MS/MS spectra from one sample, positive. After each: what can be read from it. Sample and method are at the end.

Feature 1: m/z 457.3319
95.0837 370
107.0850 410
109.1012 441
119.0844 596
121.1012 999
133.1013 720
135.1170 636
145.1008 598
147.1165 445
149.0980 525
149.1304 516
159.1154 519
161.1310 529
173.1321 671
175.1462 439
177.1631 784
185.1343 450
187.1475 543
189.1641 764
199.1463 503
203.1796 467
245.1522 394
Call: Ion C29H45O4+, likely [M+H]+ of C29H44O4; structure open. (p = 0.77). RT 3.2 min.
Fragment ions: 107.0850: C8H11+; 109.1012: C8H13+; 119.0844: C9H11+; 121.1012: C9H13+; 133.1013: C10H13+; 135.1170: C10H15+; 145.1008: C11H13+; 147.1165: C11H15+; 159.1154: C12H15+; 161.1310: C12H17+; 173.1321: C13H17+; 177.1631: C13H21+; 187.1475: C14H19+; 199.1463: C15H19+; 203.1796: C15H23+; 245.1522: C16H21O2+

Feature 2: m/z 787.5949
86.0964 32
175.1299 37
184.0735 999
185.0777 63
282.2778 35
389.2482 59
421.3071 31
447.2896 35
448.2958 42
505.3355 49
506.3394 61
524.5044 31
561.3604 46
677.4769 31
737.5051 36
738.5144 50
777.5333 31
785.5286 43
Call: Ion C43H84N2O8P+, likely [M+H]+ of C43H83N2O8P; structure open. (p = 0.80). RT 7.0 min.
Fragment ions: 184.0735: C5H15NO4P+; 505.3355: C25H50N2O6P+

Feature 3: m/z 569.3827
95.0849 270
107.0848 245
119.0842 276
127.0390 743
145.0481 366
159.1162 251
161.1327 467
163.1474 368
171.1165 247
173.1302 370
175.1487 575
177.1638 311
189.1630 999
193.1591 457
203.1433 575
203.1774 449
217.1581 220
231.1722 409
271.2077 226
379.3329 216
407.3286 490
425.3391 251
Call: Ion formula probably C35H53O6+. (p = 0.88). RT 4.8 min.
Fragment ions: 95.0849: C7H11+; 107.0848: C8H11+; 119.0842: C9H11+; 127.0390: C6H7O3+; 145.0481: C6H9O4+; 159.1162: C12H15+; 161.1327: C12H17+; 163.1474: C12H19+; 171.1165: C13H15+; 177.1638: C13H21+; 189.1630: C14H21+; 203.1774: C15H23+; 217.1581: C15H21O+; 231.1722: C16H23O+; 379.3329: C28H43+; 407.3286: C29H43O+; 425.3391: C29H45O2+

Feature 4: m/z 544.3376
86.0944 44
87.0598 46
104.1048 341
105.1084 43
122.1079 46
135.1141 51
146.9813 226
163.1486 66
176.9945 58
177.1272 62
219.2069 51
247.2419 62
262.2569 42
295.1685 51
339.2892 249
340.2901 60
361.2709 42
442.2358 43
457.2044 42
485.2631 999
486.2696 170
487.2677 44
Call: Probably LPC 18:1, C26H52NO7P, as [M+Na]+. Another ion of the same compound would help confirm this. (p = 0.81). RT 3.8 min.
Fragment ions: 146.9813: C2H5NaO4P+; 177.1272: C12H17O+; 247.2419: C18H31+; 295.1685: C20H23O2+; 339.2892: C21H39O3+; 485.2631: C23H43NaO7P+ (loss of C3H9N)

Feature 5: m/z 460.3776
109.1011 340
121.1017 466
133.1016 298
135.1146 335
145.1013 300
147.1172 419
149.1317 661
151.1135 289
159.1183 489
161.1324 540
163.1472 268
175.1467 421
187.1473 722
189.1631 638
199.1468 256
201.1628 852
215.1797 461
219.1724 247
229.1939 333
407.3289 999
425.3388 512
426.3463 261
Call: Ion formula probably C29H50NO3+. (p = 0.84). RT 5.0 min.
Fragment ions: 109.1011: C8H13+; 133.1016: C10H13+; 145.1013: C11H13+; 147.1172: C11H15+; 149.1317: C11H17+; 161.1324: C12H17+; 163.1472: C12H19+; 175.1467: C13H19+; 187.1473: C14H19+; 189.1631: C14H21+; 199.1468: C15H19+; 201.1628: C15H21+; 219.1724: C15H23O+; 229.1939: C17H25+; 407.3289: C29H43O+ (loss of 2 H2O + NH3); 425.3388: C29H45O2+ (loss of H2O + NH3); 426.3463: C29H46O2+•

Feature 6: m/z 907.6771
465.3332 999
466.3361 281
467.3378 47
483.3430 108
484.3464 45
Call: Ion formula probably C58H92NaO6+. (p = 0.83). RT 5.0 min.

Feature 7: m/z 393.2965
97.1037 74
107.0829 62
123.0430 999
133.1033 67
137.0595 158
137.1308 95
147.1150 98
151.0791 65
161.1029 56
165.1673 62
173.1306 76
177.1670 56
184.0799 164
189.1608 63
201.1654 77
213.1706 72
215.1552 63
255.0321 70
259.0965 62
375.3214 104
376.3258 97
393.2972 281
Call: Ion formula probably C22H42NaO4+. (p = 0.66). RT 5.4 min.
Candidates for C22H42O4 [M+Na]+, with the chance of each: 46% Docosanedioate, O=C(O)CCCCCCCCCCCCCCCCCCCCC(=O)O; 54% not listed
Fragment ions: 123.0430: C7H7O2+; 137.0595: C8H9O2+; 393.2972: C22H42NaO4+ precursor

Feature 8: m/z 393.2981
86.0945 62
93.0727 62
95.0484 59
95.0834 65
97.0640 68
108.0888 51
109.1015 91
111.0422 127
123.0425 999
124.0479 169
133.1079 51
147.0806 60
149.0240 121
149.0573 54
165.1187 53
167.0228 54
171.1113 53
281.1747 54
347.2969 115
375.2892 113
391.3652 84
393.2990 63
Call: Ion formula probably C24H41O4+. This scan alone may not settle the call. (p = 0.79). RT 4.7 min.
Fragment ions: 95.0484: C6H7O+; 97.0640: C6H9O+; 109.1015: C8H13+; 123.0425: C7H7O2+; 147.0806: C10H11O+; 281.1747: C16H25O4+; 375.2892: C24H39O3+ (loss of H2O); 393.2990: C24H41O4+ precursor

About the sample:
Organism: Mus musculus
Acquired on: impact
Genotype: ApoE knockout
Material: feces
Dataset: ApoE-Knockout Mice Hypoxia Antibiotics
Keywords: Fecal, Mouse, Hypoxia
MassIVE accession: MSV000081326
